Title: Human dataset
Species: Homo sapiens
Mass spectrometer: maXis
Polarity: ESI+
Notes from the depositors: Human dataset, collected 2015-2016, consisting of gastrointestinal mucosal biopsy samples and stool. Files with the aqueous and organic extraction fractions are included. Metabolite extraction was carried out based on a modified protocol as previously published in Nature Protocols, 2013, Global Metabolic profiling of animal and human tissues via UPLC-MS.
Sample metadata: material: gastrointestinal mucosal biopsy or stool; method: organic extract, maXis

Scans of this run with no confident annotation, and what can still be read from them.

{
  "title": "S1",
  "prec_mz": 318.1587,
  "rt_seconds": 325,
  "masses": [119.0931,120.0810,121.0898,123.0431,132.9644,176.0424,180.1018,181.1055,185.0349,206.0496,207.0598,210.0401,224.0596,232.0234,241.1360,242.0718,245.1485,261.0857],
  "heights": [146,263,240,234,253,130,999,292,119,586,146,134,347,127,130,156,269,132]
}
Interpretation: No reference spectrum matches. No confident formula. By mass alone: 120.0810 C8H10N+. Often a marker: 120.0810 (phenylalanine immonium); isomers are possible.

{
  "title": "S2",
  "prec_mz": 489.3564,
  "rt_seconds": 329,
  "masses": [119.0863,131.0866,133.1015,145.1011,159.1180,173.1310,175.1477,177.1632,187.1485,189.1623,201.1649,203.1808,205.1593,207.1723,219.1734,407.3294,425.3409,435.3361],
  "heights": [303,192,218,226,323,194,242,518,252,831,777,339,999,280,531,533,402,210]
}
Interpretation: Likely euscaphic acid, CC1CCC2(C(=O)O)CCC3(C)C(=CCC4C5(C)CC(O)C(O)C(C)(C)C5CCC43C)C2C1(C)O or a close isomer (C30H48O5, [M+H]+). Likely class: Prenol lipids.
Structure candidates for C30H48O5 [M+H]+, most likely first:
- euscaphic acid, CC1CCC2(C(=O)O)CCC3(C)C(=CCC4C5(C)CC(O)C(O)C(C)(C)C5CCC43C)C2C1(C)O: 23%
- arjunic acid, CC1(C)CCC2(C(=O)O)CCC3(C)C(=CCC4C5(C)CC(O)C(O)C(C)(C)C5CCC43C)C2C1O: 7%
- CC(C(=O)O)C1(O)CCC2C3=CCC4C5(C)CC(O)C(O)C(C)(C)C5CCC4(C)C3(C)CCC21C: 4%
- CC1(C)CCC2(C(=O)O)CCC3(C)C(=CCC4C5(C)CC(O)C(O)C(C)(C)C5CCC43C)C2(O)C1: 4%
- other: 62%
Fragment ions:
- 119.0863 C9H11+
- 131.0866 C10H11+
- 133.1015 C10H13+
- 145.1011 C11H13+
- 159.1180 C12H15+
- 173.1310 C13H17+
- 175.1477 C13H19+
- 177.1632 C13H21+
- 187.1485 C14H19+
- 189.1623 C14H21+
- 201.1649 C15H21+
- 203.1808 C15H23+
- 205.1593 C14H21O+
- 207.1723 C14H23O+
- 219.1734 C15H23O+
- 407.3294 C29H43O+ (CH6O4 lost)
- 425.3409 C29H45O2+ (CH2O2 + H2O lost)

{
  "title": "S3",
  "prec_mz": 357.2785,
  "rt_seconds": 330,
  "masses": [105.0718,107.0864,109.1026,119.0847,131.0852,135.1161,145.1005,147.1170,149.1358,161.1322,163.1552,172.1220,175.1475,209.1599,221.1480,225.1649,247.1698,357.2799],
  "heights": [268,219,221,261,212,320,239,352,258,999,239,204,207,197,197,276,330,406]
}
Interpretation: Ion formula C24H37O2+; adduct and structure open.

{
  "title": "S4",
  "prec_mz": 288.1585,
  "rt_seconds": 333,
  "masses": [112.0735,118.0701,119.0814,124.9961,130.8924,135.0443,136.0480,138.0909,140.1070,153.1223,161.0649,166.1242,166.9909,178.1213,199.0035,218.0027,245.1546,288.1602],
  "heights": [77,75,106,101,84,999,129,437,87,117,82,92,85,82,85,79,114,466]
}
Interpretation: Tentatively Piperanine, O=C(C=CCCc1ccc2c(c1)OCO2)N1CCCCC1 (C17H21NO3, [M+H]+). Likely class: Benzodioxoles.
Structure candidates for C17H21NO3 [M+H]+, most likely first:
- Piperanine, O=C(C=CCCc1ccc2c(c1)OCO2)N1CCCCC1: 58%
- other: 42%
Fragment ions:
- 135.0443 C8H7O2+ (C9H15NO lost)
- 138.0909 C8H12NO+ (C9H10O2 lost)
- 140.1070 C8H14NO+ (C9H8O2 lost)
- 178.1213 C11H16NO+ (C6H6O2 lost)
- 245.1546 C16H21O2+ (HNCO lost)
- 288.1602 C17H22NO3+ precursor

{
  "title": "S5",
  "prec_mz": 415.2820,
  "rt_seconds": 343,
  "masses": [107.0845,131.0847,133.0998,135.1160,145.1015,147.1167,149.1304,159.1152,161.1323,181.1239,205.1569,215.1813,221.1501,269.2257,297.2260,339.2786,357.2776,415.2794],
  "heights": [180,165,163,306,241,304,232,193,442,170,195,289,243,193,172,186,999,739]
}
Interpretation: [M+Na]+ of C24H40O4; a weak lead is ChenoDeoxyCholic acid, CC(CCC(=O)O)C1CCC2C3C(O)CC4CC(O)CCC4(C)C3CCC12C or something close to it. Likely class: Steroids and steroid derivatives.
Structure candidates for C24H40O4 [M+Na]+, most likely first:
- Deoxycholic acid, CC(CCC(=O)O)C1CCC2C3CCC4CC(O)CCC4(C)C3CC(O)C12C: 7%
- ChenoDeoxyCholic acid, CC(CCC(=O)O)C1CCC2C3C(O)CC4CC(O)CCC4(C)C3CCC12C: 3%
- other: 90%
Fragment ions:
- 107.0845 C8H11+
- 131.0847 C10H11+
- 135.1160 C10H15+
- 145.1015 C11H13+
- 147.1167 C11H15+
- 161.1323 C12H17+
- 221.1501 C12H22NaO2+ (C12H18O2 lost)
- 415.2794 C24H40NaO4+ precursor

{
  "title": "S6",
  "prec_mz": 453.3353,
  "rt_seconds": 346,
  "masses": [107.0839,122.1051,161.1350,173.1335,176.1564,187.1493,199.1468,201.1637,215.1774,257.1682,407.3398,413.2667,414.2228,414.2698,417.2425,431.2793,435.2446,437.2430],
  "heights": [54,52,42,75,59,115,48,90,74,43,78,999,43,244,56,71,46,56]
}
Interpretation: Ion formula probably C30H45O3+. Some main peaks are unassigned, so the spectrum may be mixed.

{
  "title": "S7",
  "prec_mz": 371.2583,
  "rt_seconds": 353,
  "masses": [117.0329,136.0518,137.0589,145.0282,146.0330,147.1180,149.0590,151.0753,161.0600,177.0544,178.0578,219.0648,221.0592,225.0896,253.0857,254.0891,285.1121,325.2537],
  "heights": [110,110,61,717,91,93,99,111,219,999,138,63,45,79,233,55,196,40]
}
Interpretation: Ion formula C24H35O3+; adduct and structure open. A better scan would help confirm this.
Fragment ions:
- 117.0329 C8H5O+
- 137.0589 C8H9O2+
- 145.0282 C9H5O2+
- 147.1180 C11H15+
- 149.0590 C9H9O2+
- 151.0753 C9H11O2+
- 161.0600 C10H9O2+
- 177.0544 C10H9O3+ (C14H26 lost)

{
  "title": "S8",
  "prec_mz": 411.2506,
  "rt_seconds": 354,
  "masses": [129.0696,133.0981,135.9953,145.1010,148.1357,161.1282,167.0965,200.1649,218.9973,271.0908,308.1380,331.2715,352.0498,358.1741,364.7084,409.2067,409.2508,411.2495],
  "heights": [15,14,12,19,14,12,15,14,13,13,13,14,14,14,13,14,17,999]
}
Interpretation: Ion formula probably C24H36NaO4+.

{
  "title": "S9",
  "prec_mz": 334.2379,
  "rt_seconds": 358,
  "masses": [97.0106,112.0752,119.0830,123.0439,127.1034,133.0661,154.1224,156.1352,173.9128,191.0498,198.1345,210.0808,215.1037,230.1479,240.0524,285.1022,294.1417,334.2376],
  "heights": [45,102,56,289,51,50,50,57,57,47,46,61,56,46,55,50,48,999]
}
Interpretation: Ion formula probably C20H32NO3+.

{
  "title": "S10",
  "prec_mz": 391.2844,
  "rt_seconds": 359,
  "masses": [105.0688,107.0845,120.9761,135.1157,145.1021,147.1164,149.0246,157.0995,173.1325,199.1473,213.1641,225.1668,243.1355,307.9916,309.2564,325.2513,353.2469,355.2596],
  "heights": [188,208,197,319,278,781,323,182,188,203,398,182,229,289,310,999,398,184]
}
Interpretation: Likely formula C24H38O4 ([M+H]+, ion C24H39O4+). Likely class: Steroids and steroid derivatives.
Structure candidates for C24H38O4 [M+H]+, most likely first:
- 12-Ketolithocholic acid, CC(CCC(=O)O)C1CCC2C3CCC4CC(O)CCC4(C)C3CC(=O)C12C: 33%
- 7beta-Hydroxy-12-oxo-5beta-cholan-24-oic Acid, CC(CCC(=O)O)C1CCC2C3C(O)CC4CCCCC4(C)C3CC(=O)C12C: 11%
- other: 56%
Fragment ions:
- 105.0688 C8H9+
- 107.0845 C8H11+
- 135.1157 C10H15+
- 145.1021 C11H13+
- 147.1164 C11H15+
- 157.0995 C12H13+
- 173.1325 C13H17+
- 199.1473 C15H19+ (C9H20O4 lost)
- 213.1641 C16H21+ (C8H18O4 lost)
- 309.2564 C23H33+ (CH6O4 lost)
- 325.2513 C23H33O+ (CH6O3 lost)
- 355.2596 C24H35O2+ (2 H2O lost)

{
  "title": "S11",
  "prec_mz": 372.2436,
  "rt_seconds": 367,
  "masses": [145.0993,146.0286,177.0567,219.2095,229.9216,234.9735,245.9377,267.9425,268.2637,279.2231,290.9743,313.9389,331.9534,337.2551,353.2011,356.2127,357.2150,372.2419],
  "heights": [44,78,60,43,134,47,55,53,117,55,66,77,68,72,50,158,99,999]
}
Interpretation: [M]+ of C25H30N3; a weak lead is Gentian violet cation, CN(C)c1ccc(C(=C2C=CC(=[N+](C)C)C=C2)c2ccc(N(C)C)cc2)cc1 or something close to it.

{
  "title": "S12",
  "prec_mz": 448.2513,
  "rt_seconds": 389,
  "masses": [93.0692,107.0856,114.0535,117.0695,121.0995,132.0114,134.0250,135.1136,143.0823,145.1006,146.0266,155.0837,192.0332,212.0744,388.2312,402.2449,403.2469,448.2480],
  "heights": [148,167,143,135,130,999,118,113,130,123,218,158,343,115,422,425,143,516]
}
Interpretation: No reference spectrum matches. No confident formula. Mass differences fit CH2O2 to 402.2449, C2H4O2 to 388.2312. By mass alone: 107.0856 C8H11+.

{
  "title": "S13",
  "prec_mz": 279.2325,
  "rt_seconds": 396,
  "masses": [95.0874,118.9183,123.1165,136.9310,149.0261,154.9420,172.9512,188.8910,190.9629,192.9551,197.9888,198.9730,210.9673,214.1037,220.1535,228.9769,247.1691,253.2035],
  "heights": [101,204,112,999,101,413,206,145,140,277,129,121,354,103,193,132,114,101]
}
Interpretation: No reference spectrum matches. No confident formula. By mass alone: 123.1165 C9H15+.

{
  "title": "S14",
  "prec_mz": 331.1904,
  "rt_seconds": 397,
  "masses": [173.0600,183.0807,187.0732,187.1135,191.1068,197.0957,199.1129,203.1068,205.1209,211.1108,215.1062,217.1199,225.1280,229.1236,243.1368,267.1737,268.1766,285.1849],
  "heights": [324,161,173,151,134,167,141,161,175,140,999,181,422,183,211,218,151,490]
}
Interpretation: [M+H]+ of C20H26O4; a weak lead is CC(C)c1cc(O)c2c(c1O)C1CC3C(C)(C)CCCC23C(=O)O1 or something close to it. Likely class: Prenol lipids.
Structure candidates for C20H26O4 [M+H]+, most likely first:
- Carnosol, CC(C)c1cc2c(c(O)c1O)C13CCCC(C)(C)C1CC2OC3=O: 30%
- CC(C)c1cc2c(c(O)c1O)C1C3CCC(C)(C)C1CC2OC3=O: 5%
- CC(C)c1cc(O)c2c(c1O)C1CC3C(C)(C)CCCC23C(=O)O1: 4%
- CC(C)C1=CC(=O)C2=C(CCC3C(C)(C)CCCC23C(=O)O)C1=O: 3%
- other: 58%
Fragment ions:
- 173.0600 C11H9O2+ (C9H18O2 lost)
- 183.0807 C13H11O+ (C7H16O3 lost)
- 187.0732 C12H11O2+ (C8H16O2 lost)
- 191.1068 C12H15O2+ (C8H12O2 lost)
- 197.0957 C14H13O+ (C6H14O3 lost)
- 199.1129 C14H15O+ (C6H12O3 lost)
- 203.1068 C13H15O2+ (C7H12O2 lost)
- 205.1209 C13H17O2+ (C7H10O2 lost)
- 211.1108 C15H15O+ (C5H12O3 lost)
- 215.1062 C14H15O2+ (C6H12O2 lost)
- 217.1199 C14H17O2+ (C6H10O2 lost)
- 225.1280 C16H17O+ (C4H10O3 lost)
- 229.1236 C15H17O2+ (C5H10O2 lost)
- 243.1368 C16H19O2+ (C4H8O2 lost)
- 267.1737 C19H23O+ (CH2O2 + H2O lost)
- 285.1849 C19H25O2+ (CH2O2 lost)

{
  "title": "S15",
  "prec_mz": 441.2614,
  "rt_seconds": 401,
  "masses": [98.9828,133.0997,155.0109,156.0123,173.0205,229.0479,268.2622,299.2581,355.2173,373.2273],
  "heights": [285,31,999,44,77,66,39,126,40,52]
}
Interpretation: Ion formula probably C20H42O8P+.
Fragment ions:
- 98.9828 H4O4P+
- 173.0205 C3H10O6P+
- 299.2581 C18H35O3+ (C2H7O5P lost)

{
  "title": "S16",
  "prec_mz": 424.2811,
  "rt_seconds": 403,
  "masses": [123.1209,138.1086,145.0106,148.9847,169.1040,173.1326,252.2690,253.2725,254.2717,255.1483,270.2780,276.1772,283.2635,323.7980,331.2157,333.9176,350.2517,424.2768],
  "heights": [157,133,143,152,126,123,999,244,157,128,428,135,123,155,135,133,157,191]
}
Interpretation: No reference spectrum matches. No confident formula. Mass differences fit C2H8NO4P to 283.2635. By mass alone: 173.1326 C13H17+.

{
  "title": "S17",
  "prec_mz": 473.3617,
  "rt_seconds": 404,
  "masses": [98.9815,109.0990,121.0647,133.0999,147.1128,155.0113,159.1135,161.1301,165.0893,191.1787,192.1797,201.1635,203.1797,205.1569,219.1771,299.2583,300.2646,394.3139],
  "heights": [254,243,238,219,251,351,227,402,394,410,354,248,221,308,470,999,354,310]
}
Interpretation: Ion formula C30H49O4+; adduct and structure open. Some main peaks are unassigned, so the spectrum may be mixed.

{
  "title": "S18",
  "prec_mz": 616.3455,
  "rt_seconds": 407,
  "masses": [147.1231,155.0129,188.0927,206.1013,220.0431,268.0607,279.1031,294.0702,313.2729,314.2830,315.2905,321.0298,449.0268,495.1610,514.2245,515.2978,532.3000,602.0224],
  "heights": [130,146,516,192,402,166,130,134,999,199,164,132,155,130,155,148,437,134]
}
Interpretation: Ion formula probably C27H55NO12P+. This spectrum alone may not be enough to confirm it.
Structure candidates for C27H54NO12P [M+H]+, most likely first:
- CCCCCCCCCCCCCCCC(=O)OCC(O)COP(=O)(O)OCCNCC1(O)OCC(O)C(O)C1O: 18%
- CCCCCCCCCCCCCCCC(=O)OC(CO)COP(=O)(O)OCCNCC1(O)OCC(O)C(O)C1O: 11%
- other: 71%
Fragment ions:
- 188.0927 C8H14NO4+
- 206.1013 C8H16NO5+
- 268.0607 C15H10NO4+
- 313.2729 C19H37O3+
- 314.2830 C22H36N+
- 315.2905 C19H39O3+
- 515.2978 C23H48O10P+ (C4H7NO2 lost)
- 532.3000 C26H47NO8P+ (CH8O4 lost)

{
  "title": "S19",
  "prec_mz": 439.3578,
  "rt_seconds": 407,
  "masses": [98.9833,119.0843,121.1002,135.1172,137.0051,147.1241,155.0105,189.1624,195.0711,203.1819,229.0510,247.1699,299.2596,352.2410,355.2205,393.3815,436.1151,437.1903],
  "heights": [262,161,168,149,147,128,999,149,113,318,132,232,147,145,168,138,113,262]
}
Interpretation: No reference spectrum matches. No confident formula. By mass alone: 147.1241 C5H15N4O+, 135.1172 C10H15+.

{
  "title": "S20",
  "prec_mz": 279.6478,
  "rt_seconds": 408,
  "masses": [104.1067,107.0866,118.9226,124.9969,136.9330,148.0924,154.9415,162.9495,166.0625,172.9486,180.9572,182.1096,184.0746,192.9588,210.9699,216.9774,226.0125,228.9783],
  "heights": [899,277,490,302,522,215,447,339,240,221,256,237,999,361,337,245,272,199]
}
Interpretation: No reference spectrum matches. No confident formula.

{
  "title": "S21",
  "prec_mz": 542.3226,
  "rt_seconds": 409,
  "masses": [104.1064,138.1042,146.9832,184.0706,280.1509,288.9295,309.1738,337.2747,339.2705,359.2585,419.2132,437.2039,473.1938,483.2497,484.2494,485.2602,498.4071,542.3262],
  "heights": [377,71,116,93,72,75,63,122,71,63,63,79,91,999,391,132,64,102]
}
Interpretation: Probably LPC 18:2, C26H50NO7P, as [M+Na]+. This ion alone may not settle the call.
Fragment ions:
- 104.1064 C5H14NO+
- 146.9832 C4H4O4P+
- 280.1509 C13H23NNaO4+
- 337.2747 C21H37O3+
- 339.2705 C24H35O+
- 359.2585 C23H35O3+ (C3H15NNaO4P lost)
- 419.2132 C18H37NaO7P+ (C8H13N lost)
- 483.2497 C23H41NaO7P+ (C3H9N lost)
- 485.2602 C23H43NaO7P+ (C3H7N lost)
- 542.3262 C26H50NNaO7P+ precursor

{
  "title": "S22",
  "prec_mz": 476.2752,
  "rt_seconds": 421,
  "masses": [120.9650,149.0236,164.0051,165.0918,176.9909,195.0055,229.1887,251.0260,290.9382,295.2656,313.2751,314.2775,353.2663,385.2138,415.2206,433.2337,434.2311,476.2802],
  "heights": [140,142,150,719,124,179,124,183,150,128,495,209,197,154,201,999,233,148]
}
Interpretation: Probably LPE 16:0, C21H44NO7P, as [M+Na]+.
Fragment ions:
- 149.0236 C8H5O3+
- 165.0918 C10H13O2+
- 176.9909 C3H7NaO5P+
- 313.2751 C19H37O3+ (C2H7NNaO4P lost)
- 353.2663 C19H38NaO4+ (C2H6NO3P lost)
- 415.2206 C19H37NaO6P+ (C2H7NO lost)
- 433.2337 C19H39NaO7P+ (C2H5N lost)

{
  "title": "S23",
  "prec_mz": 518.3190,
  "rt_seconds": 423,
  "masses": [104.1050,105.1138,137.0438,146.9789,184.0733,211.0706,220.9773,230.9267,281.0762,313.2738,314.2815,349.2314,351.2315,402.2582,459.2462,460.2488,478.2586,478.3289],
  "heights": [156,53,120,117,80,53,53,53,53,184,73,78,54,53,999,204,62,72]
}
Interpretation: Probably LPC 16:0, C24H50NO7P, as [M+Na]+.
Fragment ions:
- 313.2738 C19H37O3+
- 459.2462 C21H41NaO7P+ (C3H9N lost)

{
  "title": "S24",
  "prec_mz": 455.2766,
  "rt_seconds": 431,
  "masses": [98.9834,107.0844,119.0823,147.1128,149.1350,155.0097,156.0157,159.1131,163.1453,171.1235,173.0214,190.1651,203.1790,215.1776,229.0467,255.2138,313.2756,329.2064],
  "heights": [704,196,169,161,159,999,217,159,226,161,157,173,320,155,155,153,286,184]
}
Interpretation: Likely formula C21H43O8P ([M+H]+, ion C21H44O8P+). Likely class: Glycerophospholipids. A better scan would help confirm this.
Fragment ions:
- 98.9834 H4O4P+
- 107.0844 C8H11+
- 155.0097 C3H8O5P+
- 203.1790 C15H23+
- 215.1776 C16H23+
- 229.0467 C6H14O7P+
- 313.2756 C19H37O3+ (C2H7O5P lost)
- 329.2064 C14H34O6P+ (C7H10O2 lost)

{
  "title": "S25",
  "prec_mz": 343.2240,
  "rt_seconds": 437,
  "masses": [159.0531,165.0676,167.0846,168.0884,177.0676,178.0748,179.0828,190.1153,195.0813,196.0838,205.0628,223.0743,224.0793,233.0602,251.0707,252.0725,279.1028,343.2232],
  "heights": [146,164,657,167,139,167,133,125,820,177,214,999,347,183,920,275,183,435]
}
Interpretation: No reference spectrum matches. No confident formula.
